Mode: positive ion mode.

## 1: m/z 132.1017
strong (>30%): 86.096 [C5H12N+ (CH2O2 lost)]
medium (5-30%): 44.050 [C2H6N+ (C4H8O2 lost)] 69.070 [C5H9+ (CH5NO2 lost)] 90.055 [C3H8NO2+ (C3H6 lost)] 132.102 [precursor]
Result: Likely Leucine, CC(C)CC(N)C(=O)O or a close isomer (C6H13NO2, [M+H]+). tR 11.8 min. Collision energy 50.
Chance of each structure for C6H13NO2 [M+H]+: 0.82 Leucine, CC(C)CC(N)C(=O)O | 0.18 not listed

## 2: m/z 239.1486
strong (>30%): 89.060 [C4H9O2+] 133.086 [C6H13O3+] 172.070 210.130
Result: Tentatively pentaethylene glycol, OCCOCCOCCOCCOCCO (C10H22O6, [M+H]+). tR 11.8 min. Collision energy 50.
Chance of each structure for C10H22O6 [M+H]+: 0.59 pentaethylene glycol, OCCOCCOCCOCCOCCO | 0.41 not listed

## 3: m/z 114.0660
strong (>30%): 44.049 [C2H6N+ (C2H2N2O lost)] 114.066 [precursor]
medium (5-30%): 43.018 [C2H3O+ (C2H5N3 lost)] 68.049 72.081 86.060 86.071 [C3H8N3+ (CO lost)]
Result: Likely Creatinine, CN1CC(=O)NC1=N (C4H7N3O, [M+H]+). Class: Carboxylic acids and derivatives. tR 11.8 min. Collision energy 50.
Chance of each structure for C4H7N3O [M+H]+: 0.87 Creatinine, CN1CC(=O)NC1=N | 0.13 not listed

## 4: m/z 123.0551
strong (>30%): 123.055 [precursor]
medium (5-30%): 76.094 80.049 [C5H6N+ (HNCO lost)]
weak (<5%): 96.044 [C5H6NO+ (HCN lost)]
Result: Likely formula C6H6N2O ([M+H]+, ion C6H7N2O+). tR 11.8 min. Collision energy 50.
Chance of each structure for C6H6N2O [M+H]+: 0.49 Nicotinamide, NC(=O)c1cccnc1 | 0.09 Isonicotinamide, NC(=O)c1ccncc1 | 0.42 not listed

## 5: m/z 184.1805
strong (>30%): 72.081 [C4H10N+] 96.080 [C6H10N+ (C4H12N2 lost)] 101.908 113.108 [C6H13N2+ (C4H9N lost)]
Result: Likely formula C10H21N3 ([M+H]+, ion C10H22N3+). tR 11.8 min. Collision energy 50.
Chance of each structure for C10H21N3 [M+H]+: 0.28 N'-(3,4,5,6-tetrahydro-2H-azepin-7-yl)butane-1,4-diamine, NCCCCNC1=NCCCCC1 | 0.72 not listed

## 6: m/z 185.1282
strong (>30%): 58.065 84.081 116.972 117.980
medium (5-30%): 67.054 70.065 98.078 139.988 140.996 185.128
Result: Likely multiply charged ion. This ion alone may not settle the call. tR 11.8 min. Collision energy 50.

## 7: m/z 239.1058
strong (>30%): 89.060 [C4H9O2+] 176.041 239.106 [precursor]
medium (5-30%): 55.941 128.095
Result: Tentatively 4-(2-Hydroxyethyl)-1-piperazineethanesulfonic acid, O=S(=O)(O)CCN1CCN(CCO)CC1 (C8H18N2O4S, [M+H]+). A better scan would help confirm this. The spectrum may be mixed. tR 11.8 min. Collision energy 50.
Chance of each structure for C8H18N2O4S [M+H]+: 0.51 4-(2-Hydroxyethyl)-1-piperazineethanesulfonic acid, O=S(=O)(O)CCN1CCN(CCO)CC1 | 0.49 not listed

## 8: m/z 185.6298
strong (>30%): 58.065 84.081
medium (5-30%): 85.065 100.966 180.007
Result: No annotation. The spectrum may be mixed. tR 11.8 min. Collision energy 50.

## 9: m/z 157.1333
strong (>30%): 62.911 70.065 [C4H8N+ (C4H9NO lost)] 76.939 113.108 [C6H13N2+ (C2H4O lost)] 122.943
Result: Likely formula C8H16N2O ([M+H]+, ion C8H17N2O+). tR 11.8 min. Collision energy 50.

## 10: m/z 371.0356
strong (>30%): 119.010 [C5H4NaO2+] 120.966 159.028
medium (5-30%): 77.027 201.039 234.999 291.865
Result: Likely Inosine-5'-monophosphate, O=c1nc[nH]c2c1ncn2C1OC(COP(=O)(O)O)C(O)C1O (C10H13N4O8P, [M+Na]+). tR 11.8 min. Collision energy 50.
Chance of each structure for C10H13N4O8P [M+Na]+: 0.73 Inosine-5'-monophosphate, O=c1nc[nH]c2c1ncn2C1OC(COP(=O)(O)O)C(O)C1O | 0.27 not listed

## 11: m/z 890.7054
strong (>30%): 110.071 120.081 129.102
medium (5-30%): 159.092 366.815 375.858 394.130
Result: By mass alone: 159.092 C10H11N2+, 129.102 C6H13N2O+, 120.081 C8H10N+, 110.071 C5H8N3+. Often a marker: 159.092 (tryptophan immonium), 120.081 (phenylalanine immonium), 110.071 (histidine immonium); isomers are possible. tR 11.8 min. Collision energy 50.

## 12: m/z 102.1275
strong (>30%): 102.128 [precursor]
medium (5-30%): 46.065 [C2H8N+ (C4H8 lost)] 58.065 [C3H8N+ (C3H8 lost)] 74.096 [C4H12N+ (C2H4 lost)]
Result: Likely Triethylamine, CCN(CC)CC (C6H15N, [M+H]+). tR 11.8 min. Collision energy 50.
Chance of each structure for C6H15N [M+H]+: 0.71 Triethylamine, CCN(CC)CC | 0.29 not listed

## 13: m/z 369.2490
strong (>30%): 58.065 [C3H8N+] 84.081 [C5H10N+] 369.249 [precursor]
medium (5-30%): 70.065 [C4H8N+] 116.107 [C6H14NO+] 128.107 [C7H14NO+] 241.154 [C12H21N2O3+]
weak (<5%): 98.096 144.102 [C7H14NO2+] 240.170 [C12H22N3O2+]
Result: Best ion formula, uncertain: C18H33N4O4+. tR 11.8 min. Collision energy 50.

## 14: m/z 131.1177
strong (>30%): 131.118 [precursor]
medium (5-30%): 44.049 [C2H6N+ (C4H9NO lost)] 88.076 [C4H10NO+ (C2H5N lost)]
Result: Likely formula C6H14N2O ([M+H]+, ion C6H15N2O+). A better scan would help confirm this. tR 11.8 min. Collision energy 50.
Chance of each structure for C6H14N2O [M+H]+: 0.13 1-Piperazineethanol, OCCN1CCNCC1 | 0.87 not listed

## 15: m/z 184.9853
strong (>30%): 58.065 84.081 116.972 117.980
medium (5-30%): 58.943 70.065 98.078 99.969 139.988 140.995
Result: Likely inorganic or metal-containing ion. A better scan would help confirm this. tR 11.8 min. Collision energy 50.

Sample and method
MS platform: Thermo Orbitrap Exploris 240
Run type: pooled QC
Run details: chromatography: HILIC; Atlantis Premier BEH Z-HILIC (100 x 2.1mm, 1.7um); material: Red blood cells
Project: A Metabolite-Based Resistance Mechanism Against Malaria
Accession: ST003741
